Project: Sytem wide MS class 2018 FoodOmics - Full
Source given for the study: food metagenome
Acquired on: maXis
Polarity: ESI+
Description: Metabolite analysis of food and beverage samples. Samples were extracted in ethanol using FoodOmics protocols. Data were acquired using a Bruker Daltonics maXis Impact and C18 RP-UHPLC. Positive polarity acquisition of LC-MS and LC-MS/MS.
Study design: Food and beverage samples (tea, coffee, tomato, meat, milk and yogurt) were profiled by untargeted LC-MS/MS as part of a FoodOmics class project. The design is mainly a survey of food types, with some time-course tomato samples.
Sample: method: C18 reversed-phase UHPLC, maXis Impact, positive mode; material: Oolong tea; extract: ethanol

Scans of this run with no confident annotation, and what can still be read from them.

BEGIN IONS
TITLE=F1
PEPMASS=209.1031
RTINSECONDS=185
152.082 999 C7H10N3O+ (loss of C2H3NO)
124.086 463 C6H10N3+ (loss of C3H3NO2)
209.103 312 C9H13N4O2+ (precursor)
137.058 249 C6H7N3O+•
83.061 150 C4H7N2+
153.085 76
111.053 37
152.049 27
END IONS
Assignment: [M+H]+ of C9H12N4O2; best candidate, uncertain: 8-methylcaffeine, Cc1nc2c(c(=O)n(C)c(=O)n2C)n1C. Likely class: Imidazopyrimidines.
Chance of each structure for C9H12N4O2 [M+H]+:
8-methylcaffeine, Cc1nc2c(c(=O)n(C)c(=O)n2C)n1C, p=65%
none of these, p=35%

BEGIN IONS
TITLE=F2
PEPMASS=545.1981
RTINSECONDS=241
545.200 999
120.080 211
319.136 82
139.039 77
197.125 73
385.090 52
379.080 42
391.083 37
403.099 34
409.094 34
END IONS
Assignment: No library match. No formula scored well. Low-mass fragments fit 139.039 C7H7O3+, 120.080 C8H10N+.

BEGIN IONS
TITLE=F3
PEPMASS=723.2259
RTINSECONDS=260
333.064 999
311.081 186
334.067 129
331.157 79
189.090 69
413.208 61
415.168 53
335.059 51
151.071 50 C4H11N2O4+
END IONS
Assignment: Ion formula probably C34H39N6O8S2+.
